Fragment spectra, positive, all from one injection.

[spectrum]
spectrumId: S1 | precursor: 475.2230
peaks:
70.0665   0.10 (C4H8N+)
105.0587   0.06
110.0423   0.06
120.0905   0.07
123.0562   0.06 (C6H7N2O+)
126.1296   0.07 (C8H16N+)
153.0583   0.11 (C5H13O3S+)
159.0878   0.15 (C5H11N4O2+)
162.0583   0.08 (C6H12NO2S+)
171.0723   0.27
173.0802   0.05
183.1426   0.06
191.0499   0.10
198.1272   0.05 (C14H16N+)
206.0921   0.07 (C10H12N3O2+)
211.1371   0.07
215.1385   0.05 (C10H19N2O3+)
219.0803   0.11
229.1522   1.00 (C11H21N2O3+)
230.1420   0.05
237.0712   0.06
251.1391   0.07 (C13H19N2O3+)
255.0762   0.06
261.1390   0.07
274.0988   0.09
285.1407   0.08
287.1570   0.06
292.0927   0.07 (C10H18N3O5S+)
297.1144   0.05
298.1040   0.07
302.0902   0.06
338.1367   0.05
366.1081   0.06
377.1917   0.07
377.6623   0.07
445.0913   0.05
ID: C20H35N4O7S+; most likely C20H34N4O7S as [M+H]+. No structure assigned. This scan alone may not settle the call. Confidence 0.85. RT 2.5 min.

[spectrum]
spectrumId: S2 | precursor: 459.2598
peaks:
70.0665   0.16 (C4H8N+)
98.0585   0.04
136.0602   0.04 (C4H10NO4+)
145.0285   0.05 (C9H5O2+)
153.0583   0.06
169.1311   0.44
170.1410   0.04
197.1294   0.22 (C10H17N2O2+)
202.0946   0.05
209.0768   0.04
215.1385   0.06 (C10H19N2O3+)
225.1533   0.04 (C7H21N4O4+)
229.1478   0.14
230.1585   0.04
232.0632   0.04
246.0663   0.05 (C15H8N3O+)
246.1363   0.04
252.1978   0.05 (C15H26NO2+)
263.1385   1.00 (C14H19N2O3+)
264.1417   0.13
266.0437   0.06
269.1509   0.05
273.1288   0.04
285.1028   0.07
288.7687   0.07
290.1242   0.06
297.1144   0.05
307.0962   0.06
351.1528   0.06
360.1918   0.69 (C19H26N3O4+)
361.1937   0.18
369.2492   0.04
375.6683   0.05
378.0464   0.06
427.9128   0.05
453.0879   0.07
ID: C24H35N4O5+; most likely C24H34N4O5 as [M+H]+. No structure assigned. Confidence 0.74. RT 2.5 min.
Ranked candidates for C24H34N4O5 [M+H]+: CC(C)C(N)C(=O)N1CCCC1C(=O)N1CCCC1C(=O)NC(Cc1ccccc1)C(=O)O (in silico), p=0.11; CC(C)C(NC(=O)C1CCCN1)C(=O)N1CCCC1C(=O)NC(Cc1ccccc1)C(=O)O (in silico), p=0.06; CC(C)C(N)C(=O)N1CCCC1C(=O)NC(Cc1ccccc1)C(=O)N1CCCC1C(=O)O (in silico), p=0.03; something else, p=0.80

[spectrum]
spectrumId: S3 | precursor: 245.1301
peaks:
70.0667   0.23 (C4H8N+)
98.0611   0.07 (C5H8NO+)
103.0565   0.10
112.0239   0.09
119.0801   0.07 (C4H11N2O2+)
120.0793   0.26 (C8H10N+)
126.0440   0.11
137.0736   0.06
145.0826   0.08
148.0768   0.10 (C9H10NO+)
153.0666   0.13 (C7H9N2O2+)
154.0763   1.00
155.0726   0.06
158.0430   0.06
160.0687   0.07
170.0746   0.06
172.0881   0.05
172.1845   0.06
173.1142   0.11
183.1517   0.07
199.1249   0.08 (C13H15N2+)
202.0135   0.06
217.1463   0.07
237.1503   0.08
ID: [M+H]+ of C14H16N2O2; a weak lead is cyclo(L-Phe-D-Pro), O=C1NC(Cc2ccccc2)C(=O)N2CCCC12 or something close to it. Confidence 0.60. RT 2.5 min.
Ranked candidates for C14H16N2O2 [M+H]+: cyclo(L-Phe-D-Pro), O=C1NC(Cc2ccccc2)C(=O)N2CCCC12, p=0.39; something else, p=0.61

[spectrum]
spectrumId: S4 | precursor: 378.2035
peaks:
70.0652   0.22 (C4H8N+)
72.0817   0.11 (C4H10N+)
86.0991   0.27
112.0376   0.09 (C5H6NO2+)
115.0819   0.15
122.0618   0.19 (C7H8NO+)
125.0729   0.13
126.0586   0.10
140.0676   0.09
144.8143   0.11
156.0983   0.09
157.0591   0.46 (C6H9N2O3+)
167.0853   0.33 (C13H11+)
168.0706   0.11
175.0730   0.24 (C6H11N2O4+)
183.1187   0.14 (C14H15+)
184.1097   0.43
195.0716   0.17
201.1250   0.17
203.0655   0.29 (C7H11N2O5+)
211.1137   0.14 (C15H15O+)
212.1031   0.59 (C9H14N3O3+)
226.0638   0.09
229.1540   1.00 (C11H21N2O3+)
230.1557   0.23
234.1078   0.09 (C8H16N3O5+)
239.1438   0.23 (C17H19O+)
240.1540   0.09 (C8H22N3O5+)
264.1397   0.16 (C18H18NO+)
267.1376   0.22 (C18H19O2+)
270.1507   0.11 (C17H20NO2+)
286.1546   0.12 (C16H20N3O2+)
298.1317   0.10
300.1188   0.13
308.2044   0.13
309.1465   0.63 (C15H21N2O5+)
ID: Tentative composition C19H28N3O5+. This scan alone may not settle the call. Confidence 0.68. RT 2.6 min.

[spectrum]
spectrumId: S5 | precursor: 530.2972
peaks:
84.0447   0.08 (C4H6NO+)
86.1022   0.13
120.0796   0.16 (C8H10N+)
127.0889   0.22
155.0816   0.40 (C7H11N2O2+)
164.0531   0.06
183.1779   0.08
201.0547   0.07 (C12H9O3+)
203.1025   0.07 (C8H15N2O4+)
213.0968   0.06 (C8H13N4O3+)
217.1377   0.21
227.0880   0.08 (C18H11+)
229.1550   1.00 (C11H21N2O3+)
230.1529   0.28 (C15H20NO+)
237.1409   0.06 (C16H17N2+)
268.1823   0.08 (C17H22N3+)
269.1625   0.06
274.1528   0.08
284.1650   0.07 (C18H22NO2+)
286.1819   0.12 (C18H24NO2+)
297.1302   0.07 (C15H21O6+)
300.0735   0.06 (C13H10N5O4+)
302.1550   0.17
303.1523   0.07 (C13H23N2O6+)
312.0771   0.07
338.1552   0.08 (C24H20NO+)
342.1306   0.11 (C19H20NO5+)
353.6792   0.07
381.6632   0.07
383.2293   0.15
394.1415   0.07
404.1252   0.08
408.1201   0.07
412.6654   0.07
462.2534   0.07 (C26H32N5O3+)
463.1995   0.06
ID: Tentative composition C27H40N5O6+. Confidence 0.57. RT 2.6 min.
Ranked candidates for C27H39N5O6 [M+H]+: CCC(C)C(NC(=O)C1CCCN1C(=O)C(Cc1ccccc1)NC(=O)C1CCCN1C(=O)CN)C(=O)O, p=0.12; CC=C(NC(=O)C(C)N)C(=O)NC(Cc1ccccc1)C(=O)N1CCCC1C(=O)NC(CC(C)C)C(=O)O (in silico), p=0.05; CC(C)CC(NC(=O)C1CCCN1C(=O)C(Cc1ccccc1)NC(=O)C1CCCN1C(=O)CN)C(=O)O, p=0.04; something else, p=0.79

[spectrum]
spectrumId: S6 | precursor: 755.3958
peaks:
86.1022   0.09
126.0585   0.12
159.0866   0.10 (C5H11N4O2+)
183.1504   0.11 (C10H19N2O+)
195.1071   0.10
212.1022   0.75 (C9H14N3O3+)
213.1173   0.13
226.1248   0.15
229.1567   1.00
230.1600   0.08
252.1436   0.11
253.0249   0.09
263.1623   0.10
264.1559   0.08
310.2106   0.10
316.1603   0.17
326.1698   0.11
343.1954   0.08
392.1524   0.09
396.1434   0.08
408.1972   0.08
414.1687   0.09
418.1868   0.09
440.2465   0.89
441.2516   0.39
450.2043   0.08
452.1811   0.09
492.3005   0.10
511.2469   0.08
517.5645   0.17
533.8302   0.09
536.5729   0.10
606.1392   0.11
625.2923   0.09
628.3563   0.10
634.4426   0.11
ID: C33H55N8O12+; most likely C33H54N8O12 as [M+H]+. No structure assigned. This scan alone may not settle the call. Confidence 0.74. RT 2.6 min.

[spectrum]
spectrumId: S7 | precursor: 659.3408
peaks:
70.0720   0.05
141.1031   0.18 (C7H13N2O+)
155.0841   0.06 (C12H11+)
169.0976   0.22 (C8H13N2O2+)
170.0950   0.05 (C12H12N+)
187.1151   0.05
199.1109   0.34 (C14H15O+)
200.1120   0.06
200.9821   0.04
201.1177   0.05
213.1057   0.06
217.1336   0.22 (C13H17N2O+)
227.1032   0.27
228.1093   0.09
229.1283   0.09 (C9H17N4O3+)
231.0938   0.05
246.1369   0.05 (C12H16N5O+)
252.1432   0.05
288.1756   0.05 (C21H22N+)
298.1555   0.05
316.1565   0.19
320.3736   0.05
326.1831   0.06
344.1809   1.00
345.1853   0.14
364.0751   0.05 (C15H14N3O8+)
374.1782   0.09
386.1932   0.06
413.2098   0.06
425.6622   0.07
429.1807   0.07 (C21H25N4O6+)
491.2483   0.07
492.2517   0.12 (C28H34N3O5+)
591.2906   0.04 (C31H39N6O6+)
655.2403   0.05
659.3325   0.12 (precursor)
ID: Tentative composition C32H47N6O9+. This scan alone may not settle the call. Confidence 0.56. RT 2.6 min.
Ranked candidates for C32H46N6O9 [M+H]+: CC(N)C(=O)N1CCCC1C(=O)NC(Cc1ccccc1)C(=O)N1CCCC1C(=O)NC(CCC(=O)O)C(=O)NC(C(=O)O)C(C)C (in silico), p=0.13; something else, p=0.87

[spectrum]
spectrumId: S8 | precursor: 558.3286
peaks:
98.0589   0.03
120.0839   0.03
126.0561   0.02
129.0965   0.02
167.1187   0.02
171.1523   0.08
195.1137   0.05 (C10H15N2O2+)
199.1451   0.02
213.0984   0.02
229.1505   0.02
230.1595   0.03
245.1261   0.03
263.1403   0.87
264.1455   0.19
265.1409   0.03
326.2108   0.02
327.2186   0.02
360.1925   1.00 (C19H26N3O4+)
361.1971   0.13
ID: Likely CC(C)C(N)C(=O)NC(C(=O)N1CCCC1C(=O)N1CCCC1C(=O)NC(Cc1ccccc1)C(=O)O)C(C)C or a close isomer (C29H43N5O6, [M+H]+). Confidence 0.76. RT 2.7 min.
Ranked candidates for C29H43N5O6 [M+H]+: CC(C)C(N)C(=O)NC(C(=O)N1CCCC1C(=O)N1CCCC1C(=O)NC(Cc1ccccc1)C(=O)O)C(C)C, p=0.76; something else, p=0.24

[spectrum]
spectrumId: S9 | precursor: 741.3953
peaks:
70.0668   0.17 (C4H8N+)
155.0837   0.28 (C12H11+)
183.1491   0.25 (C10H19N2O+)
188.1420   0.08 (C13H18N+)
211.1447   0.13 (C11H19N2O2+)
213.0890   0.16
217.1320   0.17
223.1462   0.09
230.1138   1.00
231.1156   0.13
240.1693   0.08
245.1250   0.26
246.1336   0.11
252.1293   0.22 (C7H18N5O5+)
253.1433   0.08
284.1401   0.07
285.1982   0.11
302.1462   0.19
330.2314   0.10 (C18H28N5O+)
337.2278   0.37
338.2249   0.12
365.2177   0.41
371.1885   0.14
399.2034   0.16
415.2427   0.09
439.2759   0.08
457.3055   0.08
484.2944   0.41
485.2924   0.18
512.2859   0.60
513.2808   0.26
514.2788   0.07
594.3272   0.26
652.8939   0.07
724.3492   0.07
741.3968   0.56 (precursor)
ID: [M+H]+ of C36H52N8O9; a weak lead is CCC(C)C(NC(=O)C1CCCN1C(=O)CNC(=O)C1CCCN1C(=O)C(N)Cc1ccccc1)C(=O)N1CCCC1C(=O)NC(CC(N)=O)C(=O)O or something close to it. Confidence 0.51. RT 2.7 min.
Ranked candidates for C36H52N8O9 [M+H]+: CCC(C)C(NC(=O)C1CCCN1C(=O)CNC(=O)C1CCCN1C(=O)C(N)Cc1ccccc1)C(=O)N1CCCC1C(=O)NC(CC(N)=O)C(=O)O, p=0.51; CC(C)CC(NC(=O)C1CCCN1C(=O)CNC(=O)C1CCCN1C(=O)C(N)Cc1ccccc1)C(=O)N1CCCC1C(=O)NC(CC(N)=O)C(=O)O (in silico), p=0.03; something else, p=0.46

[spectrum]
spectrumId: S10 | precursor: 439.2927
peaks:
70.0680   0.06
116.0739   0.10
120.0816   0.07 (C8H10N+)
126.0513   0.06
137.0812   0.06
140.1504   0.08
149.1025   0.05 (C4H13N4O2+)
152.0669   0.05 (C3H10N3O4+)
156.0860   0.06
167.1533   0.09 (C10H19N2+)
168.0755   0.07 (C7H10N3O2+)
169.0542   0.05
183.1489   0.52 (C10H19N2O+)
193.0912   0.08 (C5H13N4O4+)
195.1515   0.06
197.0706   0.05 (C12H9N2O+)
211.1428   0.32 (C11H19N2O2+)
225.0584   0.06
229.1550   1.00 (C11H21N2O3+)
230.1516   0.10
248.1413   0.06 (C13H18N3O2+)
256.1063   0.06
267.1165   0.08
277.1263   0.06
289.0081   0.06
294.1648   0.06
310.1618   0.07 (C16H24NO5+)
312.1332   0.07
323.1638   0.06 (C16H23N2O5+)
326.2088   0.79
327.2163   0.17
338.0910   0.07
359.1784   0.06
360.8474   0.06
394.1918   0.06
395.6992   0.06
ID: Tentative composition C22H39N4O5+. Confidence 0.58. RT 2.8 min.
Ranked candidates for C22H38N4O5 [M+H]+: CC(C)CC(N)C(=O)N1CCCC1C(=O)N1CCCC1C(=O)NC(CC(C)C)C(=O)O, p=0.06; CCC(C)C(N)C(=O)N1CCCC1C(=O)N1CCCC1C(=O)NC(C(=O)O)C(C)CC (in silico), p=0.04; CCC(C)C(N)C(=O)N1CCCC1C(=O)N1CCCC1C(=O)NC(CC(C)C)C(=O)O (in silico), p=0.03; something else, p=0.87

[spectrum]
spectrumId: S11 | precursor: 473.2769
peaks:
70.0668   0.09 (C4H8N+)
72.0870   0.07
111.0681   0.07
121.0848   0.08 (C5H13O3+)
151.0625   0.06 (C6H7N4O+)
181.0960   0.06 (C9H13N2O2+)
183.1346   0.08
194.1111   0.06
195.1070   0.07 (C5H15N4O4+)
197.1333   0.09 (C15H17+)
208.0373   0.07
211.0730   0.09
215.0177   0.06
217.1330   0.55 (C13H17N2O+)
218.1411   0.13
229.1551   1.00 (C11H21N2O3+)
230.1606   0.07
245.1299   0.07
246.0657   0.07 (C15H8N3O+)
247.0580   0.07 (C13H11O5+)
263.1311   0.10
284.1093   0.08
289.0189   0.08
290.1470   0.07 (C15H20N3O3+)
308.1594   0.07 (C15H22N3O4+)
340.1217   0.07
344.1658   0.06 (C23H22NO2+)
360.1938   0.09
371.1024   0.07
376.2775   0.09
382.1736   0.07
393.0157   0.07
394.2171   0.08 (C23H28N3O3+)
397.3112   0.06
414.1089   0.10
416.1816   0.09
ID: C25H37N4O5+; most likely C25H36N4O5 as [M+H]+. No structure assigned. Class: Polypeptides. This scan alone may not settle the call. Confidence 0.91. RT 2.8 min.
Ranked candidates for C25H36N4O5 [M+H]+: CCC(C)C(NC(=O)C1CCCN1C(=O)C(Cc1ccccc1)NC(=O)C1CCCN1)C(=O)O (in silico), p=0.17; CC(C)CC(NC(=O)C1CCCN1C(=O)C(Cc1ccccc1)NC(=O)C1CCCN1)C(=O)O (in silico), p=0.03; something else, p=0.80

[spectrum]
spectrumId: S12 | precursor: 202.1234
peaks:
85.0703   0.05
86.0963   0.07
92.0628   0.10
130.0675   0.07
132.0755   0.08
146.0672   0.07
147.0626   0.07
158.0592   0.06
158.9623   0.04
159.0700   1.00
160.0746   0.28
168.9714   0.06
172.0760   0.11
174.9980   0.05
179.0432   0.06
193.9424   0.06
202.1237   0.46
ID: Tentative composition C13H16NO+. Some main peaks are unassigned, so the spectrum may be mixed. RT 2.8 min.

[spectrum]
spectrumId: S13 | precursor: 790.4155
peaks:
120.0840   0.05
136.0719   0.04 (C3H10N3O3+)
155.0816   0.20 (C7H11N2O2+)
206.1204   0.07
207.1191   0.04
217.1287   0.11 (C8H17N4O3+)
229.1552   0.65 (C11H21N2O3+)
230.1596   0.06
233.1266   0.19
234.1309   0.09
240.0947   0.04
245.1308   0.08
261.1298   0.15
262.1190   0.11 (C13H16N3O3+)
270.1497   0.05
286.1783   0.31
302.1555   0.05
337.2250   0.03
339.1430   0.03
383.2283   1.00
384.2311   0.26
385.2315   0.06
390.1778   0.10
408.1803   0.05
438.3279   0.04
505.2323   0.09
512.2852   0.04
520.2217   0.04
530.2955   0.18
531.3055   0.04
532.3057   0.04
533.9333   0.03
562.2661   0.06
563.2825   0.04
732.1961   0.04
790.4106   0.34 (precursor)
ID: [M+H]+ of C41H55N7O9; a weak lead is CCC(C)C(NC(=O)C1CCCN1C(=O)CNC(=O)C1CCCN1C(=O)C(Cc1ccccc1)NC(=O)C1CCCN1C(=O)C(N)Cc1ccc(O)cc1)C(=O)O or something close to it. Confidence 0.67. RT 3.0 min.
Ranked candidates for C41H55N7O9 [M+H]+: CCC(C)C(NC(=O)C1CCCN1C(=O)CNC(=O)C1CCCN1C(=O)C(Cc1ccccc1)NC(=O)C1CCCN1C(=O)C(N)Cc1ccc(O)cc1)C(=O)O, p=0.67; something else, p=0.33

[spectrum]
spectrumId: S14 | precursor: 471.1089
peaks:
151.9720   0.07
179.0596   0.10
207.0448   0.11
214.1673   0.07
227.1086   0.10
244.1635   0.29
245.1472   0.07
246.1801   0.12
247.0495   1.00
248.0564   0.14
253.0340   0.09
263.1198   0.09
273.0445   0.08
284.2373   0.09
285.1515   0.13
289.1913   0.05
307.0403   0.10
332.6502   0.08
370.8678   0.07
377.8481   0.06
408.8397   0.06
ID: Composition C26H16N4NaO4+; not identified further. This scan alone may not settle the call. Confidence 0.95. RT 3.4 min.

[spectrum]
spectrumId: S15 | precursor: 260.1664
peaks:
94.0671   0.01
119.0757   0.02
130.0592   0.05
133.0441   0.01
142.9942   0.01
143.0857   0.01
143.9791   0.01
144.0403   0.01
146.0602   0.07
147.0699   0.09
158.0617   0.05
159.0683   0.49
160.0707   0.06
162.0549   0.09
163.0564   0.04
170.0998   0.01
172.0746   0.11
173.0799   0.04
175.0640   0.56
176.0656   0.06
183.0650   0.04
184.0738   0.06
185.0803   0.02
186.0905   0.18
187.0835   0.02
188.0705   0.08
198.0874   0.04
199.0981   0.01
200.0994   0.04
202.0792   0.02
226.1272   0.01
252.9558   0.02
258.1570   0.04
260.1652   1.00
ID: Reads as calcium adduct ion (CaC15H26N+). Confidence 0.70. RT 3.6 min.

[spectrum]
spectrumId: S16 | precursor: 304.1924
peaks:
81.0680   0.03
141.0646   0.03
144.0019   0.03
146.0521   0.05
156.0856   0.06
158.0631   0.06
159.0681   0.19
162.0565   0.05 (C9H8NO2+)
172.0747   0.06 (C11H10NO+)
175.0650   0.10
176.0673   0.09
183.0690   0.05
184.0750   0.17
185.0714   0.04
186.0526   0.08
188.0749   0.03
196.0871   0.03
197.0165   0.03
198.0903   0.19
199.0706   0.03
202.0842   0.04 (C12H12NO2+)
207.9541   0.03
212.1046   0.10
216.0653   0.03
223.0067   0.04
226.1206   0.03
227.1281   0.03
240.1363   0.05 (C16H18NO+)
240.9145   0.03
251.1115   0.04
268.1691   0.03
285.1626   0.03
286.1800   1.00 (C18H24NO2+)
287.1828   0.18
288.1844   0.06
304.1910   0.17 (precursor)
ID: Tentative composition C18H26NO3+. Confidence 0.61. RT 3.9 min.

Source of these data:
Organism or sample type: Pseudomonas aeruginosa
Instrument: microTOF LC
Study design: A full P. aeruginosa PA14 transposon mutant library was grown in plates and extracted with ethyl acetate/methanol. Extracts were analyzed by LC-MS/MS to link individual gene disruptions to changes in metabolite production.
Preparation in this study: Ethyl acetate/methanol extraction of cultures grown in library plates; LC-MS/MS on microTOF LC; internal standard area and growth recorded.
Extract: ethyl acetate/methanol
Strain: PA14
Genotype: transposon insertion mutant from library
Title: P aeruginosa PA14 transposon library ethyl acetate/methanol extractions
